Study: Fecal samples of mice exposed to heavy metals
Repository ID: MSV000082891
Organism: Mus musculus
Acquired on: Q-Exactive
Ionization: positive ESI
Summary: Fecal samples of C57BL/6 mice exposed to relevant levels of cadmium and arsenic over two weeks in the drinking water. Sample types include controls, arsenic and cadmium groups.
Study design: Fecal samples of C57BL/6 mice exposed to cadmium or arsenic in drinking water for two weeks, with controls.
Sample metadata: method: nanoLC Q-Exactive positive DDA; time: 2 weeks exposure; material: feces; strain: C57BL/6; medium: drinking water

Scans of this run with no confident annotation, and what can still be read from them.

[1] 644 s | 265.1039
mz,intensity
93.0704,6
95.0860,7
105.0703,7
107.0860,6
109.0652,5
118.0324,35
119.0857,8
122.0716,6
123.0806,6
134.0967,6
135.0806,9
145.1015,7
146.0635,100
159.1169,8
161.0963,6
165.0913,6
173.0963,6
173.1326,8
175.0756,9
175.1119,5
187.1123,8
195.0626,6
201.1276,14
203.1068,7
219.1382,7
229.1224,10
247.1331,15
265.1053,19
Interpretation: Ion formula probably C12H18NaO5+. This ion alone may not settle the call. Some main peaks are unassigned, so the spectrum may be mixed.

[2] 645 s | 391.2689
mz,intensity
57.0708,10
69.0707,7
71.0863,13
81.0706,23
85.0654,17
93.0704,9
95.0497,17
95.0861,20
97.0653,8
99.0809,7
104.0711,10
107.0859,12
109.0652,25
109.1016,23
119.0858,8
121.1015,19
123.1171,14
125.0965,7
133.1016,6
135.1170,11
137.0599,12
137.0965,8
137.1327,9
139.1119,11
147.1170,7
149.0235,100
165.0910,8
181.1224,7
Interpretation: Low-mass fragments fit 147.1170 C11H15+, 137.1327 C10H17+, 135.1170 C10H15+, 133.1016 C10H13+, 125.0965 C8H13O+, 123.1171 C9H15+, 121.1015 C9H13+, 119.0858 C9H11+, 109.1016 C8H13+, 109.0652 C7H9O+, 107.0859 C8H11+, 104.0711 C4H10NO2+, 99.0809 C6H11O+, 97.0653 C6H9O+, 95.0861 C7H11+, 95.0497 C6H7O+, 93.0704 C7H9+, 85.0654 C5H9O+, 81.0706 C6H9+, 71.0863 C5H11+, 69.0707 C5H9+, 57.0708 C4H9+.

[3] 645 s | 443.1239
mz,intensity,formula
70.0659,7,C4H8N+
72.0816,7,
81.0706,3,
84.0814,21,
86.0970,10,
93.0705,3,
95.0860,5,
107.0861,4,
109.1017,3,
114.0666,4,
116.0710,6,
121.1016,3,
123.0808,4,
128.0710,3,
130.0865,20,
226.1804,4,
270.1699,3,
287.1970,45,
301.2128,7,
338.1055,9,
339.1132,47,C22H15N2O2+
353.1312,3,
381.1233,3,
397.1186,18,C24H17N2O4+ loss of CH2O2
399.1344,100,C24H19N2O4+ loss of CO2
400.1381,4,
425.3450,3,
443.1247,85,C25H19N2O6+ precursor
Interpretation: Ion formula probably C25H19N2O6+. Confidence 0.57.
Structure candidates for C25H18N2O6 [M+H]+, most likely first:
0.38 O=C(O)Cc1c(-c2ccc3c(c2)OCCO3)nc2ccc([N+](=O)[O-])cc2c1-c1ccccc1
0.62 something else

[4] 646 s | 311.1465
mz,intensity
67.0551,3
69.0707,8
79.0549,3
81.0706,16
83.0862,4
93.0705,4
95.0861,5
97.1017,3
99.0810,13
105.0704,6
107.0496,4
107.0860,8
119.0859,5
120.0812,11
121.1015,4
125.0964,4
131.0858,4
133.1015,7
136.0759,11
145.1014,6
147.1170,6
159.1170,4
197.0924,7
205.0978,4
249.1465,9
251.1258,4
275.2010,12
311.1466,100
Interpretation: Mass differences fit C2H4O2 to 251.1258. Low-mass fragments fit 159.1170 C12H15+, 147.1170 C11H15+, 145.1014 C11H13+, 133.1015 C10H13+, 131.0858 C10H11+, 121.1015 C9H13+, 120.0812 C8H10N+, 119.0859 C9H11+, 107.0860 C8H11+, 107.0496 C7H7O+, 105.0704 C8H9+, 99.0810 C6H11O+, 97.1017 C7H13+, 95.0861 C7H11+, 93.0705 C7H9+, 83.0862 C6H11+, 81.0706 C6H9+, 79.0549 C6H7+, 69.0707 C5H9+, 67.0551 C5H7+.

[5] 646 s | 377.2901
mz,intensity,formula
67.0551,11,C5H7+
69.0707,9,C5H9+
81.0706,29,C6H9+
85.0655,56,C5H9O+
93.0705,17,C7H9+
95.0497,100,C6H7O+
95.0861,26,C7H11+
97.0654,11,C6H9O+
99.0810,7,C6H11O+
105.0704,8,C8H9+
107.0860,17,C8H11+
109.0653,17,C7H9O+
109.1016,26,C8H13+
111.0809,7,C7H11O+
119.0858,7,C9H11+
121.1016,17,C9H13+
123.1172,17,C9H15+
125.0964,12,C8H13O+
127.0758,7,C7H11O2+
133.1015,9,C10H13+
135.1171,13,C10H15+
139.1118,7,C9H15O+
145.1013,7,C11H13+
147.1171,11,C11H15+
149.1328,10,C11H17+
159.1172,10,C12H15+
161.1327,9,C12H17+
243.0880,9,
Interpretation: Ion formula probably C20H41O6+. This spectrum alone may not be enough to confirm it. Confidence 0.55.

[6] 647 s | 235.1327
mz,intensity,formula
79.0549,11,C6H7+
81.0706,24,C6H9+
93.0704,24,C7H9+
95.0861,15,C7H11+
105.0704,14,C8H9+
107.0860,19,C8H11+
109.0653,21,C7H9O+
119.0859,14,C9H11+
121.0651,59,C8H9O+
121.1014,10,C9H13+
133.0650,11,C9H9O+
133.1014,14,C10H13+
135.0806,10,C9H11O+
145.0651,10,C10H9O+ loss of C4H10O2
145.1013,10,C11H13+ loss of C3H6O3
147.1170,16,C11H15+ loss of C3H4O3
157.1013,17,C12H13+ loss of C2H6O3
161.0601,12,C10H9O2+ loss of C4H10O
171.1169,19,C13H15+ loss of CH2O2 + H2O
175.1119,29,C12H15O+ loss of C2H4O2
175.1483,11,
189.1278,24,C13H17O+ loss of CH2O2
191.0818,22,
199.1122,27,C14H15O+ loss of 2 H2O
217.0500,100,
217.0973,36,
217.1224,35,C14H17O2+ loss of H2O
235.1328,22,C14H19O3+ precursor
Interpretation: Composition C14H19O3+; not identified further. Confidence 1.00.

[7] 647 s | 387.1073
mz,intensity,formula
70.0660,2,
81.0706,3,
86.0971,4,
95.0498,3,
95.0862,3,
107.0861,3,
109.0652,3,
116.0710,4,
121.1014,2,
175.0758,9,C11H11O2+
201.0552,5,C12H9O3+
233.0600,6,C16H9O2+
234.0676,3,
237.0912,18,C16H13O2+
245.0447,3,
247.0756,8,C17H11O2+
250.0630,4,
265.0863,100,C17H13O3+
266.0907,5,
279.1025,3,
282.0896,5,
291.0657,16,C18H11O4+ loss of C2H8O4
297.1127,55,C18H17O4+ loss of C2H2O4
298.1163,2,
308.0687,2,
309.0753,3,
323.0918,41,C19H15O5+ loss of CH2O2 + H2O
341.1073,3,
Interpretation: [M+H]+ of C20H18O8; a weak lead is DCA-CC, COc1cc(C2Oc3c(OC)cc(C=CC(=O)O)cc3C2C(=O)O)ccc1O or something close to it. Confidence 0.54.
Structure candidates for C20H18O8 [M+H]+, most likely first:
0.08 COc1cc(C=C2C(=O)OC(c3ccc(O)c(OC)c3)C2C(=O)O)ccc1O
0.06 COc1cc(C=C(C(=O)O)C(=Cc2ccc(O)c(OC)c2)C(=O)O)ccc1O
0.05 DCA-CC, COc1cc(C2Oc3c(OC)cc(C=CC(=O)O)cc3C2C(=O)O)ccc1O
0.03 COc1cc(C=C(C(=O)O)c2c(C=CC(=O)O)ccc(OC)c2O)ccc1O
0.78 something else

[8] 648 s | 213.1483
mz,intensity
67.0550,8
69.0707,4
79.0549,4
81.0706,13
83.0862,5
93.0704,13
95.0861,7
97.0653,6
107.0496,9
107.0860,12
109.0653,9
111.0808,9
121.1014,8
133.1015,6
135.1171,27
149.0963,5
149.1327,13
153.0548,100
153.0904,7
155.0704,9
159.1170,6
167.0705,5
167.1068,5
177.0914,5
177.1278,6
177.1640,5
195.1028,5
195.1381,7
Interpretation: Ion formula probably C12H21O3+. Some main peaks are unassigned, so the spectrum may be mixed.

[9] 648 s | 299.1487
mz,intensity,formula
57.0344,7,C3H5O+
61.0293,6,C2H5O2+
69.0343,88,C4H5O+
71.0499,7,C4H7O+
83.0498,31,C5H7O+
85.0290,25,C4H5O2+
87.0447,12,C4H7O2+
95.0861,6,C7H11+
99.0446,10,C5H7O2+
103.0395,10,C4H7O3+
107.0860,58,C8H11+
109.0652,5,C7H9O+
111.0445,34,C6H7O2+
119.0859,11,C9H11+
129.0549,40,C6H9O3+
135.0807,100,C9H11O+
147.0653,15,C6H11O4+
161.0601,7,C10H9O2+
186.0225,6,
189.0545,8,
189.0666,7,
217.1229,6,C14H17O2+ loss of CH6O4
235.1691,6,
237.0695,6,
253.0854,8,
266.0580,15,
281.0812,85,
282.0844,5,
Interpretation: Ion formula probably C15H23O6+. This scan alone may not settle the call. Confidence 0.81.

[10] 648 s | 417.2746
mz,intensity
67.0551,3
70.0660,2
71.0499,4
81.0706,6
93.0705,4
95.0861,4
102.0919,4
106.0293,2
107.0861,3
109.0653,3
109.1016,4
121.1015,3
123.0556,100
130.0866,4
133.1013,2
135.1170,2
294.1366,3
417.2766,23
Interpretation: Formula candidates: C24H37N2O4+ (96% of fragment height). Low-mass fragments fit 81.0706 C6H9+.

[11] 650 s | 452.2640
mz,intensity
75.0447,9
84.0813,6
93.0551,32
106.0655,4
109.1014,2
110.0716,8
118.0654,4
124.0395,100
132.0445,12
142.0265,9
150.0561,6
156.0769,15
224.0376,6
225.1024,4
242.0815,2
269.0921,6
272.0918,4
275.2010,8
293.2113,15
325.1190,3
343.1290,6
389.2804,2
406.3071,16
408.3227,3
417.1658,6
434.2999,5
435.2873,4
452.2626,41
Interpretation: Low-mass fragments fit 156.0769 C6H10N3O2+, 110.0716 C5H8N3+, 93.0551 C3H9O3+, 84.0813 C5H10N+, 75.0447 C3H7O2+.

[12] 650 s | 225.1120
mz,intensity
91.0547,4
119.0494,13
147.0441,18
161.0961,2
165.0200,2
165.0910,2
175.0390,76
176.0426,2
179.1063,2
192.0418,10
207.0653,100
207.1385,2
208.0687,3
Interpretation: Composition C12H17O4+; not identified further. This scan alone may not settle the call. Some main peaks are unassigned, so the spectrum may be mixed.

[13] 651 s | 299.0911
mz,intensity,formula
69.0343,28,C4H5O+
70.0659,8,
83.0498,10,C5H7O+
85.0291,7,C4H5O2+
86.0971,5,
87.0448,3,
99.0446,4,
103.0396,4,
107.0860,20,
111.0445,10,C6H7O2+
119.0495,4,C8H7O+
119.0860,5,C9H11+
123.0809,3,
129.0550,13,C6H9O3+
135.0807,33,C9H11O+
147.0655,5,
161.0600,7,C10H9O2+
166.0613,3,
167.0456,8,
189.0548,12,C11H9O3+
217.1230,4,
234.1239,10,
235.1289,7,
239.0706,5,C15H11O3+ loss of C2H4O2
253.0859,11,C16H13O3+ loss of CH2O2
266.0579,16,C16H10O4+•
281.0813,100,C17H13O4+ loss of H2O
299.0919,79,C17H15O5+ precursor
Interpretation: Ion C17H15O5+, likely [M+H]+ of C17H14O5; structure open. Confidence 0.79.

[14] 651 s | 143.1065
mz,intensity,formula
55.0552,10,C4H7+ loss of C4H8O2
57.0708,3,
67.0551,8,C5H7+ loss of C3H8O2
69.0343,14,C4H5O+ loss of C4H10O
69.0707,6,C5H9+ loss of C3H6O2
71.0499,2,
79.0550,2,
81.0706,2,
83.0862,11,C6H11+ loss of C2H4O2
85.0654,100,C5H9O+ loss of C3H6O
97.0653,4,C6H9O+ loss of C2H6O
97.1017,14,C7H13+ loss of CH2O2
107.0860,3,
125.0600,2,
125.0964,9,C8H13O+ loss of H2O
143.1069,3,C8H15O2+ precursor
Interpretation: Ion C8H15O2+, likely [M+H]+ of C8H14O2; structure open. This scan alone may not settle the call. Confidence 0.78.

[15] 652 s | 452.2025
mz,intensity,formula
57.0344,25,C3H5O+
75.0448,37,C3H7O2+
84.0815,4,
93.0552,100,C3H9O3+
106.0656,14,C7H8N+
110.0718,8,C5H8N3+
118.0655,2,
124.0397,30,C6H6NO2+
132.0447,22,C8H6NO+
142.0267,10,C6H6O4+•
150.0553,7,C8H8NO2+
156.0770,11,C6H10N3O2+
206.0816,3,
224.0379,4,
225.1026,8,C14H13N2O+
269.0926,9,
275.2013,3,
293.2119,3,
325.1191,6,C18H17N2O4+
327.1356,2,
343.1294,8,C18H19N2O5+
406.3078,10,
417.1666,9,C21H25N2O7+ loss of H2O + NH3
434.2995,2,
Interpretation: Ion C21H30N3O8+, likely [M+NH4]+ of C21H26N2O8; structure open. Likely class: Benzene and substituted derivatives. This scan alone may not settle the call. Confidence 0.87.
Structure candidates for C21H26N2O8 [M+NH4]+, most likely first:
0.17 O=C(Nc1ccc(Cc2ccc(NC(=O)OCC(O)CO)cc2)cc1)OCC(O)CO (in silico)
0.05 O=C(Nc1ccc(Cc2ccc(NC(=O)OC(CO)CO)cc2)cc1)OC(CO)CO
0.78 something else

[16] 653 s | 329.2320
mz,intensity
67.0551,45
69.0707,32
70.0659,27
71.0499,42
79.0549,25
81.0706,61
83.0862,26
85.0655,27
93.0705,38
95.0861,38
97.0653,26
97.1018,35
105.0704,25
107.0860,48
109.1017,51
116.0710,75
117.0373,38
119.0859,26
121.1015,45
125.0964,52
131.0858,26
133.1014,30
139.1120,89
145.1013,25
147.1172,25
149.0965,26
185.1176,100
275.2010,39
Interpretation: Mass differences fit 3 H2O to 275.2010. Low-mass fragments fit 147.1172 C11H15+, 131.0858 C10H11+, 121.1015 C9H13+, 119.0859 C9H11+, 116.0710 C5H10NO2+, 109.1017 C8H13+, 107.0860 C8H11+, 105.0704 C8H9+, 97.1018 C7H13+, 97.0653 C6H9O+, 95.0861 C7H11+, 93.0705 C7H9+, 85.0655 C5H9O+, 83.0862 C6H11+, 81.0706 C6H9+, 79.0549 C6H7+, 71.0499 C4H7O+, 70.0659 C4H8N+, 69.0707 C5H9+, 67.0551 C5H7+.

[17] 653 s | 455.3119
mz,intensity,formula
84.0814,20,C5H10N+
128.0708,3,
130.0865,9,C6H12NO2+
147.1129,4,
177.0549,7,C10H9O3+
197.1173,3,
224.0378,3,
290.2119,8,C18H28NO2+
291.1948,2,
308.2226,5,C18H30NO3+
358.2751,3,
373.2857,3,
375.3012,3,
376.2849,3,
391.2954,4,C23H39N2O3+ loss of CH2O2 + H2O
392.2799,10,C23H38NO4+ loss of CH5NO2
393.3125,4,
401.2815,2,
419.2912,27,C24H39N2O4+ loss of 2 H2O
437.3015,100,C24H41N2O5+ loss of H2O
438.3051,2,
455.3148,18,C24H43N2O6+ precursor
Interpretation: Ion C24H43N2O6+, likely [M+H]+ of C24H42N2O6; structure open. Confidence 0.73.

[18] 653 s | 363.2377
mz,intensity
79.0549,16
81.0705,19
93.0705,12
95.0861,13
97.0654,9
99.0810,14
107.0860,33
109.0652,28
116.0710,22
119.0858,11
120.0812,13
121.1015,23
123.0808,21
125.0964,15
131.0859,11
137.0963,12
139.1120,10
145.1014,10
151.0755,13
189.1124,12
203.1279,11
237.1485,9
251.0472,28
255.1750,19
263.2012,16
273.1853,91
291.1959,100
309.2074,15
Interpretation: Mass differences fit 3 H2O to 309.2074. Low-mass fragments fit 145.1014 C11H13+, 131.0859 C10H11+, 121.1015 C9H13+, 120.0812 C8H10N+, 119.0858 C9H11+, 116.0710 C5H10NO2+, 109.0652 C7H9O+, 107.0860 C8H11+, 99.0810 C6H11O+, 97.0654 C6H9O+, 95.0861 C7H11+, 93.0705 C7H9+, 81.0705 C6H9+, 79.0549 C6H7+.

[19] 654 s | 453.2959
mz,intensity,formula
70.0660,4,
75.0449,5,C3H7O2+
82.0659,6,C5H8N+
84.0814,100,C5H10N+
93.0552,17,C3H9O3+
114.0918,6,C6H12NO+
124.0397,4,C6H6NO2+
130.0867,4,
131.1182,5,C6H15N2O+
142.0267,4,
156.0770,3,
211.1124,3,
213.1240,7,C10H17N2O3+
229.1225,5,C15H17O2+
269.1537,3,
288.1964,21,C18H26NO2+
290.2120,5,C18H28NO2+
306.2072,10,C18H28NO3+
308.2226,5,C18H30NO3+
320.2227,6,C19H30NO3+
354.2437,4,
371.2700,25,C23H35N2O2+ loss of CH6O4
372.2528,3,
389.2808,47,C23H37N2O3+ loss of CH2O2 + H2O
399.2647,3,
407.3089,3,
417.2767,11,C24H37N2O4+ loss of 2 H2O
435.2865,93,C24H39N2O5+ loss of H2O
Interpretation: Ion C24H41N2O6+, likely [M+H]+ of C24H40N2O6; structure open. Confidence 0.83.
